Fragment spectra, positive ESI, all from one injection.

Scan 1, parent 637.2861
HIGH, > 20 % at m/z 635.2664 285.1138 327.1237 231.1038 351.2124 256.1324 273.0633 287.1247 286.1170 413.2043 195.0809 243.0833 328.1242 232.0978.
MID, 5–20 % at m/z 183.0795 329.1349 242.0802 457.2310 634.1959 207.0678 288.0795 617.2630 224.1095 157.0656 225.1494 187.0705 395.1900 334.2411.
Composition C32H45O13+; not identified further. This scan alone may not settle the call. Retention time: 251 s.

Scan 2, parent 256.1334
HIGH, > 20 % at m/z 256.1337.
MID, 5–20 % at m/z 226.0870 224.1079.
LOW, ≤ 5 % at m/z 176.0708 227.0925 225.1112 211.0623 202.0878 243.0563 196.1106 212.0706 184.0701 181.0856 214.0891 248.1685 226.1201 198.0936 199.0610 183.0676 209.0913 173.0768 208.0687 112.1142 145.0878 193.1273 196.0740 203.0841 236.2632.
Precursor loses CH4O to 224.1079. Tentative composition C16H18NO2+. This scan alone may not settle the call. Confidence 0.87. Retention time: 245 s.
Structure candidates for C16H17NO2 [M+H]+, most likely first: Carbazomycin A, COc1c(C)c(C)c2[nH]c3ccccc3c2c1OC: 0.16 | N-Methylschinifoline, C=C(C)C=Cc1c(OC)c2ccccc2n(C)c1=O: 0.10 | 1,2-dimethoxy-3,4-dimethyl-9H-carbazole, COc1c(C)c(C)c2c([nH]c3ccccc32)c1OC: 0.03 | other: 0.71

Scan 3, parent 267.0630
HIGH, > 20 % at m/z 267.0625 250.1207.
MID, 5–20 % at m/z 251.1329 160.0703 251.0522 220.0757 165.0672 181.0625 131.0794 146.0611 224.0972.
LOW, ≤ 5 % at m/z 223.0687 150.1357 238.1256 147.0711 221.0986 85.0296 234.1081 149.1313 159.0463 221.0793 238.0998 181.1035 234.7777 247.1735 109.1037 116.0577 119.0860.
Composition C14H12NaO4+; not identified further. This ion alone may not settle the call. Retention time: 227 s.

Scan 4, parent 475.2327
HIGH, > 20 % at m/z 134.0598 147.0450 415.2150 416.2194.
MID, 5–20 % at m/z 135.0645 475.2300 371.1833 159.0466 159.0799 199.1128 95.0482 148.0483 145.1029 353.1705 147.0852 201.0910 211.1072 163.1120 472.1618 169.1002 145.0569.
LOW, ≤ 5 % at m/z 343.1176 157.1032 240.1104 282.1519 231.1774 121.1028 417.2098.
Tentative composition C26H35O8+. This scan alone may not settle the call. Retention time: 257 s.

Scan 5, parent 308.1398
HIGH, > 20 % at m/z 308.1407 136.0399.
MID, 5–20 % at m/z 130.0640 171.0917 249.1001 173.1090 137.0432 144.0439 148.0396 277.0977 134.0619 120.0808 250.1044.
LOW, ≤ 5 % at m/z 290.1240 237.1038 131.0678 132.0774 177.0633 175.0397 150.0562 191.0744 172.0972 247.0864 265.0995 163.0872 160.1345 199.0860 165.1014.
Precursor loses CH5N to 277.0977. Tentative composition C18H18N3O2+. This scan alone may not settle the call. Confidence 0.69. Retention time: 200 s.

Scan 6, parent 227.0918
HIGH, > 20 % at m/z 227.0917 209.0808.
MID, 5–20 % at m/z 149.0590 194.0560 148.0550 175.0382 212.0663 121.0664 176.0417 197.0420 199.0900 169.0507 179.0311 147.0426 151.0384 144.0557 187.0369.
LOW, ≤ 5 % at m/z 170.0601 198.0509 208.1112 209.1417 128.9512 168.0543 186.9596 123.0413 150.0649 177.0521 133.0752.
Precursor loses H2O to 209.0808. Assigned ions: 209.0808 C11H13O4+, 175.0382 C10H7O3+, 149.0590 C9H9O2+. Composition C11H15O5+; not identified further. Retention time: 245 s.

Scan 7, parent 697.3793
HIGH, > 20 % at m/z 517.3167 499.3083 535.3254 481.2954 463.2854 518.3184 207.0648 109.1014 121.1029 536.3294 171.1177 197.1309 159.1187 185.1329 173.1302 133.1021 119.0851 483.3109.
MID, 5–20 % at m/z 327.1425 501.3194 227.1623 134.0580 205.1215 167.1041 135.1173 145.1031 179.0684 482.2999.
Precursor loses C6H10O5 to 535.3254, C6H12O6 to 517.3167. Assigned ions: 535.3254 C30H47O8+, 517.3167 C30H45O7+. Composition C36H57O13+; not identified further. Retention time: 232 s.

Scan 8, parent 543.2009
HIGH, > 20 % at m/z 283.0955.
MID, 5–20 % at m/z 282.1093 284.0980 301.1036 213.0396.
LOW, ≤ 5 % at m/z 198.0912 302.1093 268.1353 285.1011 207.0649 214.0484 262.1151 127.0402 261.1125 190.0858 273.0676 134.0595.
Composition C30H32NaO8+; not identified further. Retention time: 235 s.

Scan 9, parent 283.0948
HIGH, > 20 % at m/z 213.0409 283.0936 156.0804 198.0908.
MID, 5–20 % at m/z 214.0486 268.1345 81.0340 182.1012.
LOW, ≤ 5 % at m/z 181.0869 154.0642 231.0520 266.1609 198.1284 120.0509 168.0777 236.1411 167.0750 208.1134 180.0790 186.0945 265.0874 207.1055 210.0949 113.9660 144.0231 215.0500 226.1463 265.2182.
Composition C15H16NaO4+; not identified further. This ion alone may not settle the call. Some main peaks are unassigned, so the spectrum may be mixed. Retention time: 234 s.

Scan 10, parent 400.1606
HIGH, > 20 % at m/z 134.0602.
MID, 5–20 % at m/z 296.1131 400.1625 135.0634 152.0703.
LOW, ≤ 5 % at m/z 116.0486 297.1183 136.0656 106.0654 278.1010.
Fragments: 296.1131 C14H18NO6+, 134.0602 C8H8NO+. Tentative composition C18H26NO9+. Confidence 0.58. Retention time: 218 s.
Structure candidates for C18H25NO9 [M+H]+, most likely first: CNc1ccccc1C(=O)OCC1OC(OC(C)(C)C(=O)O)C(O)C(O)C1O (in silico): 0.11 | other: 0.89

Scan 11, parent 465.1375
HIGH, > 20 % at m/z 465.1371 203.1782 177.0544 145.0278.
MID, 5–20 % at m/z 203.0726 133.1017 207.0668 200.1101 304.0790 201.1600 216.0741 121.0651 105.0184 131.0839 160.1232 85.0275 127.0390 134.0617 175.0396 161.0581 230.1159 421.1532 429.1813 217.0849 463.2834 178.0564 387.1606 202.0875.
Peaks explained: 177.0544 C10H9O3+, 145.0278 C9H5O2+, 133.1017 C10H13+, 121.0651 C8H9O+. Tentative composition C20H26NaO11+. Retention time: 205 s.

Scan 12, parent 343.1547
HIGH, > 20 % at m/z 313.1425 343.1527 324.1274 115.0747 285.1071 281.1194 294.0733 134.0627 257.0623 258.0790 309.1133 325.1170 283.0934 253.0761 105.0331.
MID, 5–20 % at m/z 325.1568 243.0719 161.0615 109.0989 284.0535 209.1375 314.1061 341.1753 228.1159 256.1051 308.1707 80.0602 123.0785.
Fragment formulas: 309.1133 C19H17O4+, 115.0747 C6H11O2+. Tentative composition C20H23O5+. Some main peaks are unassigned, so the spectrum may be mixed. Retention time: 253 s.

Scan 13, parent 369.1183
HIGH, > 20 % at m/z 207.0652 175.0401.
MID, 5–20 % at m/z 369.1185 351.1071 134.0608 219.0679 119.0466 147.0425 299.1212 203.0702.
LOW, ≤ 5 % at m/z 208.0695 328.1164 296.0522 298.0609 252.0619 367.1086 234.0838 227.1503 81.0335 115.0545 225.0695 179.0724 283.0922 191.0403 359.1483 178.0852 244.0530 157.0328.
Precursor loses H2O to 351.1071, C6H10O5 to 207.0652. Assigned ions: 351.1071 C17H19O8+, 207.0652 C11H11O4+, 203.0702 C12H11O3+, 175.0401 C10H7O3+. Ion C17H21O9+, likely [M+H]+ of C17H20O9; structure open. Likely class: Cinnamic acids and derivatives. Confidence 0.86. Retention time: 234 s.

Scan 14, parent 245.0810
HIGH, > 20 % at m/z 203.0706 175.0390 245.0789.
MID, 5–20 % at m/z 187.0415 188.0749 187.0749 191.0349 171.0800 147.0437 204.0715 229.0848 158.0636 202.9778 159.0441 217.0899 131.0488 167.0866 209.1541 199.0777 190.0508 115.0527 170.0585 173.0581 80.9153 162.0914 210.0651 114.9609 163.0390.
Precursor loses C2H2O to 203.0706, C2H2O3 to 171.0800. Candidate ion formulas, none certain: C14H13O4+ 0.95. If right, neutral C14H12O4, [M+H]+. If C14H13O4+: main product ions: 203.0706 C12H11O3+, 187.0749 C12H11O2+, 175.0390 C10H7O3+. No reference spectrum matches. Retention time: 207 s.

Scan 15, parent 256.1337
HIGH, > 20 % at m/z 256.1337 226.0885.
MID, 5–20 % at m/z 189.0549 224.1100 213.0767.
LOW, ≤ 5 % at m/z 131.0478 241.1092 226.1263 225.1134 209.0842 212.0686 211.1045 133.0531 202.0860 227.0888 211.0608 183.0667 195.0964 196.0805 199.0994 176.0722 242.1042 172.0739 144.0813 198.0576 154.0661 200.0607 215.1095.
Tentative composition C16H18NO2+. Retention time: 255 s.

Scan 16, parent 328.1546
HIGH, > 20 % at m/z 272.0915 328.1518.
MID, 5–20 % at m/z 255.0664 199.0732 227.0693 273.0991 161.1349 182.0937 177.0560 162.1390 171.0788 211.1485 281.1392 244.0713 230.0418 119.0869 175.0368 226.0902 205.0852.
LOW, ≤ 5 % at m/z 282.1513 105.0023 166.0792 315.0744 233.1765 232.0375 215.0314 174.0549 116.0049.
Precursor loses C4H8 to 272.0915. Candidate ion formulas, none certain: C19H22NO4+ 0.71. If right, neutral C19H21NO4, [M+H]+. If C19H22NO4+: main product ions: 272.0915 C15H14NO4+, 255.0664 C15H11O4+, 211.1485 C16H19+. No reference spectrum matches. Retention time: 246 s.

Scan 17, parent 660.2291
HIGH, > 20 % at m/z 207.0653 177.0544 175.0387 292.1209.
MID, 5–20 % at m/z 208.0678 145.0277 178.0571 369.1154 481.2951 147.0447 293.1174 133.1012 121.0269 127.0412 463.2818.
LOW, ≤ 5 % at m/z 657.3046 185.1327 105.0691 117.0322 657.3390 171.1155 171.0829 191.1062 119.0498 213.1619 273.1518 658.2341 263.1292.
Tentative composition C32H38NO14+. This ion alone may not settle the call. Confidence 0.59. Retention time: 200 s.

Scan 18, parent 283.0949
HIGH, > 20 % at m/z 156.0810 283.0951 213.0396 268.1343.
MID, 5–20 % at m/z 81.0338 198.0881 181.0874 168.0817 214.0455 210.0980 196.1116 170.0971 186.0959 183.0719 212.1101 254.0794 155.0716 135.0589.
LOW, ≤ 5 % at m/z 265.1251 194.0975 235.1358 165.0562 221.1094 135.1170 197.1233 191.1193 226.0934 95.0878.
Low-mass fragments fit 81.0338 C5H5O+. No confident formula. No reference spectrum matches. Retention time: 236 s.

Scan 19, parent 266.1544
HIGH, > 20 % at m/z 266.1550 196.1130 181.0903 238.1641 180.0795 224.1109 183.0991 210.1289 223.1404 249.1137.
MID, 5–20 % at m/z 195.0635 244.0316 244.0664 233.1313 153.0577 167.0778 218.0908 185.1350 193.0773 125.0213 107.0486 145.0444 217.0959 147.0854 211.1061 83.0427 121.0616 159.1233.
Assigned ions: 210.1289 C15H16N+, 196.1130 C14H14N+, 107.0486 C7H7O+. Ion C18H20NO+, likely [M+H]+ of C18H19NO; structure open. Some main peaks are unassigned, so the spectrum may be mixed. Retention time: 239 s.

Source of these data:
Species: Citrus sinensis
Acquired on: maXis 4G
Preparation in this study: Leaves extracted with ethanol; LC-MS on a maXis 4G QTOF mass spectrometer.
Method: maXis 4G LC-MS
Extract: ethanol
Material: leaf
Title: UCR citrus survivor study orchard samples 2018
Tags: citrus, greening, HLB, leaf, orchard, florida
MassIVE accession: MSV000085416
